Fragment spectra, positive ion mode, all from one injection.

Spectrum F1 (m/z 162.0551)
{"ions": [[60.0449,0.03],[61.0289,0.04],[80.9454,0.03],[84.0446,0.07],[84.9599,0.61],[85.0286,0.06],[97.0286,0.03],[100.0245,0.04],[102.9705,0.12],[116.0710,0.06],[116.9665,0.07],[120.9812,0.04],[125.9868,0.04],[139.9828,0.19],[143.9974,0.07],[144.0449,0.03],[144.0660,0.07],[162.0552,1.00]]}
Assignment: Tentative composition C9H8NO2+. Elutes at 76 s.

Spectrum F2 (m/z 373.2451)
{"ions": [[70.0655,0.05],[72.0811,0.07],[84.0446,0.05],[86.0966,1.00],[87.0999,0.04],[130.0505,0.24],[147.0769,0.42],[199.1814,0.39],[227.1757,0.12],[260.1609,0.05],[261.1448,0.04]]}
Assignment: Tentatively Ile-Ile-Gln, CCC(C)C(N)C(=O)NC(C(=O)NC(CCC(N)=O)C(=O)O)C(C)CC or a related isomer (C17H32N4O5, [M+H]+). Likely class: Polypeptides. Estimated probability 0.52. Elutes at 76 s.
Ranked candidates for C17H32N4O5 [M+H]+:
Ile-Ile-Gln, CCC(C)C(N)C(=O)NC(C(=O)NC(CCC(N)=O)C(=O)O)C(C)CC, p=12%
Ile-Leu-Gln, CCC(C)C(N)C(=O)NC(CC(C)C)C(=O)NC(CCC(N)=O)C(=O)O, p=4%
Leu-Leu-Gln, CC(C)CC(N)C(=O)NC(CC(C)C)C(=O)NC(CCC(N)=O)C(=O)O, p=3%
none of these, p=81%
Peak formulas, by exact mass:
261.1448: C11H21N2O5+ (C6H12N2 lost)
260.1609: C11H22N3O4+ (C6H11NO lost)
227.1757: C12H23N2O2+ (C5H10N2O3 lost)
199.1814: C11H23N2O+ (C6H10N2O4 lost)
147.0769: C5H11N2O3+
130.0505: C5H8NO3+
86.0966: C5H12N+
84.0446: C4H6NO+
72.0811: C4H10N+
70.0655: C4H8N+

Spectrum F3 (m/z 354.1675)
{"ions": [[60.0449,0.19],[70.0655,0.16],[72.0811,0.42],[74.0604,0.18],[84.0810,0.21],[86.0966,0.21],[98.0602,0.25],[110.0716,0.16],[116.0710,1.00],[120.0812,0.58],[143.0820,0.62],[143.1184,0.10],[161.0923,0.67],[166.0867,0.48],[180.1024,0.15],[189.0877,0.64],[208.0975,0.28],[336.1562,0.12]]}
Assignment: Likely Ser-Thr-Phe, CC(O)C(NC(=O)C(N)CO)C(=O)NC(Cc1ccccc1)C(=O)O or a close isomer (C16H23N3O6, [M+H]+). Likely class: Polypeptides. Estimated probability 0.73. Elutes at 79 s.
Ranked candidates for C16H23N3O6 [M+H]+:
Ser-Thr-Phe, CC(O)C(NC(=O)C(N)CO)C(=O)NC(Cc1ccccc1)C(=O)O, p=73%
none of these, p=27%
Peak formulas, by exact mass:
336.1562: C16H22N3O5+ (H2O lost)
208.0975: C11H14NO3+ (C5H10N2O3 lost)
189.0877: C7H13N2O4+ (C9H11NO2 lost)
180.1024: C10H14NO2+ (C6H10N2O4 lost)
166.0867: C9H12NO2+ (C7H12N2O4 lost)
161.0923: C6H13N2O3+ (C10H11NO3 lost)
143.1184: C7H15N2O+
143.0820: C6H11N2O2+
120.0812: C8H10N+
116.0710: C5H10NO2+
110.0716: C5H8N3+
98.0602: C5H8NO+
86.0966: C5H12N+
84.0810: C5H10N+
74.0604: C3H8NO+
72.0811: C4H10N+
70.0655: C4H8N+
60.0449: C2H6NO+

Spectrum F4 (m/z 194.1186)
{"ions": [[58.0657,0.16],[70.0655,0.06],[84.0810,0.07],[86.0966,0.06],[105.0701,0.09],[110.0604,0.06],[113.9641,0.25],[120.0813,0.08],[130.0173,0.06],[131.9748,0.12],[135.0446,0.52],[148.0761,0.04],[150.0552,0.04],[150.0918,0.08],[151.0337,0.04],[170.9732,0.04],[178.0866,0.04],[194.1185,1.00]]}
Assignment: Tentative composition C11H16NO2+. Estimated probability 0.73. Elutes at 79 s.
Peak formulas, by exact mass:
194.1185: C11H16NO2+ precursor
178.0866: C10H12NO2+ (CH4 lost)
150.0918: C9H12NO+ (C2H4O lost)
150.0552: C8H8NO2+ (C3H8 lost)
148.0761: C9H10NO+ (C2H6O lost)
135.0446: C8H7O2+ (C3H9N lost)
120.0813: C8H10N+ (C3H6O2 lost)
110.0604: C6H8NO+ (C5H8O lost)
105.0701: C8H9+ (C3H7NO2 lost)
86.0966: C5H12N+ (C6H4O2 lost)
84.0810: C5H10N+ (C6H6O2 lost)
70.0655: C4H8N+ (C7H8O2 lost)
58.0657: C3H8N+ (C8H8O2 lost)

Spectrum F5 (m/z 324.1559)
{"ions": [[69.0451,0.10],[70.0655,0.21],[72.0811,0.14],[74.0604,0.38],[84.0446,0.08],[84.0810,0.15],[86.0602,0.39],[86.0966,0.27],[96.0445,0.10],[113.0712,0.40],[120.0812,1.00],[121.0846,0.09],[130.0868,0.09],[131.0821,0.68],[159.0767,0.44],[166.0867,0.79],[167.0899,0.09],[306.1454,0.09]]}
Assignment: Tentatively Gly-Thr-Phe, CC(O)C(NC(=O)CN)C(=O)NC(Cc1ccccc1)C(=O)O or a related isomer (C15H21N3O5, [M+H]+). Likely class: Carboxylic acids and derivatives. Estimated probability 0.63. Elutes at 76 s.
Ranked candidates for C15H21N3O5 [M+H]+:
Gly-Thr-Phe, CC(O)C(NC(=O)CN)C(=O)NC(Cc1ccccc1)C(=O)O, p=63%
Thr-Gly-Phe, CC(O)C(N)C(=O)NCC(=O)NC(Cc1ccccc1)C(=O)O, p=5%
none of these, p=32%
Peak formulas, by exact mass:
306.1454: C15H20N3O4+ (H2O lost)
166.0867: C9H12NO2+ (C6H10N2O3 lost)
159.0767: C6H11N2O3+ (C9H11NO2 lost)
131.0821: C5H11N2O2+ (C10H11NO3 lost)
130.0868: C6H12NO2+ (C9H10N2O3 lost)
120.0812: C8H10N+
113.0712: C5H9N2O+
96.0445: C5H6NO+
86.0966: C5H12N+
86.0602: C4H8NO+
84.0810: C5H10N+
84.0446: C4H6NO+
74.0604: C3H8NO+
72.0811: C4H10N+
70.0655: C4H8N+
69.0451: C3H5N2+

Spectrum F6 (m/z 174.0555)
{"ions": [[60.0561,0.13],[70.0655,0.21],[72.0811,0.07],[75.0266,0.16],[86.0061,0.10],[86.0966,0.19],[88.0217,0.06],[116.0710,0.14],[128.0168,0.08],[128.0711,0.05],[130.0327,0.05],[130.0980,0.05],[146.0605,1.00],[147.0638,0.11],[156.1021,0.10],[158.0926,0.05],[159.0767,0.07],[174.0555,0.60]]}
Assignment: Ion C10H8NO2+, likely [M+H]+ of C10H7NO2; structure open. Estimated probability 0.73. Elutes at 77 s.
Ranked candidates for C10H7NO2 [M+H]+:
2-quinolinecarboxylic acid, O=C(O)c1ccc2ccccc2n1, p=36%
none of these, p=64%
Peak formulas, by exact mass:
174.0555: C10H8NO2+ precursor
146.0605: C9H8NO+ (CO lost)

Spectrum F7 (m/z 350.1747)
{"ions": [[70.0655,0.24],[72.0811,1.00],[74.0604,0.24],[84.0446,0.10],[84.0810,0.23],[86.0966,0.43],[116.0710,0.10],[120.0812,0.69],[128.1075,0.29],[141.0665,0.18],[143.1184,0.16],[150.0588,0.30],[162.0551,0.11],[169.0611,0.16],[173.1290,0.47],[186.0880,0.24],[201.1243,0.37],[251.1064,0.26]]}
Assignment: Tentatively Val-Thr-Met, CSCCC(NC(=O)C(NC(=O)C(N)C(C)C)C(C)O)C(=O)O or a related isomer (C14H27N3O5S, [M+H]+). Estimated probability 0.52. Elutes at 77 s.
Ranked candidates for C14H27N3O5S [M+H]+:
Val-Thr-Met, CSCCC(NC(=O)C(NC(=O)C(N)C(C)C)C(C)O)C(=O)O, p=39%
none of these, p=61%
Peak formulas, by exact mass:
251.1064: C9H19N2O4S+ (C5H9NO lost)
201.1243: C9H17N2O3+ (C5H11NO2S lost)
186.0880: C7H12N3O3+ (C7H16O2S lost)
173.1290: C8H17N2O2+ (C6H11NO3S lost)
169.0611: C7H9N2O3+ (C7H19NO2S lost)
162.0551: C9H8NO2+ (C5H20N2O3S lost)
150.0588: C5H12NO2S+
143.1184: C7H15N2O+
141.0665: C6H9N2O2+
128.1075: C7H14NO+
120.0812: C8H10N+
116.0710: C5H10NO2+
86.0966: C5H12N+
84.0810: C5H10N+
84.0446: C4H6NO+
74.0604: C3H8NO+
72.0811: C4H10N+
70.0655: C4H8N+

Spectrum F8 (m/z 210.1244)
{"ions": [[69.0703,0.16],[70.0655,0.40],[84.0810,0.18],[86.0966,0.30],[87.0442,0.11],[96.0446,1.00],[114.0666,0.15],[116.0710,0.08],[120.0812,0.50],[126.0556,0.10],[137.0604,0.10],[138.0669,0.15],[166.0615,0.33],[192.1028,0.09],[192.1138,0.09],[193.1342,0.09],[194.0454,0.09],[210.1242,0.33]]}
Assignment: Tentative composition C10H16N3O2+. This spectrum alone may not be enough to confirm it. Estimated probability 0.63. Elutes at 78 s.
Peak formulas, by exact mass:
210.1242: C10H16N3O2+ precursor
192.1138: C10H14N3O+ (H2O lost)
166.0615: C7H8N3O2+ (C3H8 lost)
138.0669: C6H8N3O+ (C4H8O lost)
137.0604: C8H9O2+ (C2H7N3 lost)
126.0556: C6H8NO2+ (C4H8N2 lost)
120.0812: C8H10N+ (C2H6N2O2 lost)
116.0710: C5H10NO2+ (C5H6N2 lost)
114.0666: C4H8N3O+ (C6H8O lost)
96.0446: C5H6NO+ (C5H10N2O lost)
87.0442: C4H7O2+ (C6H9N3 lost)
86.0966: C5H12N+ (C5H4N2O2 lost)
84.0810: C5H10N+ (C5H6N2O2 lost)
70.0655: C4H8N+ (C6H8N2O2 lost)
69.0703: C5H9+ (C5H7N3O2 lost)

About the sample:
Species: Mus musculus
Instrument: Q-Exactive
This injection: material: feces; genotype: Apoe knockout
Data set: ApoEKO IHC mousegut
